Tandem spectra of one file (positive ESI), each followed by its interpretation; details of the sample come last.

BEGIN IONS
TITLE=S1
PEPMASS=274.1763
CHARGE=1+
60.045 221 C2H6NO+
70.065 160 C4H8N+
72.081 221 C4H10N+
84.081 183 C5H10N+
86.096 412 C5H12N+
121.028 999 C7H5O2+
151.039 192
167.034 380
179.034 174
197.045 277
END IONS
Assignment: C12H24N3O4+; most likely C12H23N3O4 as [M+H]+. No structure assigned. A better scan would help confirm this. Estimated probability 0.89. RT = 2.0 min

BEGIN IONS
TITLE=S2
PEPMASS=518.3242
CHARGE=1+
60.081 175 C3H10N+
67.054 22
71.073 61
86.096 553 C5H12N+
98.984 41
104.107 924 C5H14NO+
125.000 318
184.073 999
500.314 63
518.324 246 C24H50NNaO7P+ precursor
END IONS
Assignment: Best ion formula, uncertain: C24H50NNaO7P+. This ion alone may not settle the call. Estimated probability 0.88. RT = 2.8 min

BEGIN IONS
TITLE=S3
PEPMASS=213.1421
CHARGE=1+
70.065 116 C4H8N+
72.081 130 C4H10N+
84.081 95 C5H10N+
86.096 136 C5H12N+
88.076 285
129.048 507 C5H9N2S+ (loss of C6H12)
145.043 385
172.087 97
195.131 190
213.142 999 C11H21N2S+ precursor
END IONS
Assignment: Best ion formula, uncertain: C11H21N2S+. Estimated probability 0.53. RT = 5.6 min

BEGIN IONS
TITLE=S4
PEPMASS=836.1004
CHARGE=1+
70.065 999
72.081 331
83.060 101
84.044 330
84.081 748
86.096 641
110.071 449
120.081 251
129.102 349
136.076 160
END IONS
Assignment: Low-mass fragments fit 136.076 C8H10NO+, 129.102 C6H13N2O+, 120.081 C8H10N+, 110.071 C5H8N3+, 86.096 C5H12N+, 84.081 C5H10N+, 84.044 C4H6NO+, 83.060 C4H7N2+, 72.081 C4H10N+, 70.065 C4H8N+. Possible markers: 136.076 (tyrosine immonium), 120.081 (phenylalanine immonium), 110.071 (histidine immonium). No formula scored well. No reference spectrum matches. RT = 6.0 min

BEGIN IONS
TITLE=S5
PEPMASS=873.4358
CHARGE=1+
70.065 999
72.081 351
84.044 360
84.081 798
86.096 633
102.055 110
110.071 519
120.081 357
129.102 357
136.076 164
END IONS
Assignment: Low-mass fragments fit 136.076 C8H10NO+, 129.102 C6H13N2O+, 120.081 C8H10N+, 110.071 C5H8N3+, 102.055 C4H8NO2+, 86.096 C5H12N+, 84.081 C5H10N+, 84.044 C4H6NO+, 72.081 C4H10N+, 70.065 C4H8N+. Possible markers: 136.076 (tyrosine immonium), 120.081 (phenylalanine immonium), 110.071 (histidine immonium). No formula scored well. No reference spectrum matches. RT = 6.1 min

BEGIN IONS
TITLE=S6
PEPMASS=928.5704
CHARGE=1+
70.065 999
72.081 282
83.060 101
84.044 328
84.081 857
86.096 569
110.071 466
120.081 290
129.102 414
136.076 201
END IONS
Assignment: Low-mass fragments fit 136.076 C8H10NO+, 129.102 C6H13N2O+, 120.081 C8H10N+, 110.071 C5H8N3+, 86.096 C5H12N+, 84.081 C5H10N+, 84.044 C4H6NO+, 83.060 C4H7N2+, 72.081 C4H10N+, 70.065 C4H8N+. Possible markers: 136.076 (tyrosine immonium), 120.081 (phenylalanine immonium), 110.071 (histidine immonium). No formula scored well. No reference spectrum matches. RT = 6.1 min

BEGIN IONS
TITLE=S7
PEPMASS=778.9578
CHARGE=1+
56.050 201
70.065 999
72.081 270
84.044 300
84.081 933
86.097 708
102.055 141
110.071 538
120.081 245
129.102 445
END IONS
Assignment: Low-mass fragments fit 129.102 C6H13N2O+, 120.081 C8H10N+, 110.071 C5H8N3+, 102.055 C4H8NO2+, 86.097 C5H12N+, 84.081 C5H10N+, 84.044 C4H6NO+, 72.081 C4H10N+, 70.065 C4H8N+, 56.050 C3H6N+. Possible markers: 120.081 (phenylalanine immonium), 110.071 (histidine immonium), 86.097 (leucine or isoleucine immonium). No formula scored well. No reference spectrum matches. RT = 6.3 min

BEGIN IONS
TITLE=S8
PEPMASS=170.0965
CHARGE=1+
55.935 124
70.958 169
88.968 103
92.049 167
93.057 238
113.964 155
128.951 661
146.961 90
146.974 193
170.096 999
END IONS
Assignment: Ion formula C12H12N+; adduct and structure open. Much of the strong signal is not assigned to this ion. RT = 6.3 min

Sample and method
Organism: Mus musculus
Acquired on: Q Exactive
Health: Chagas disease
Time: 89 days post infection
Treatment: Trypanosoma cruzi infection
Method: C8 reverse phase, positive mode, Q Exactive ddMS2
Distance from anus: 10 cm
Setting: ileum
Material: small intestine tissue
Project: Mice GIMap Small-Intestine Positive
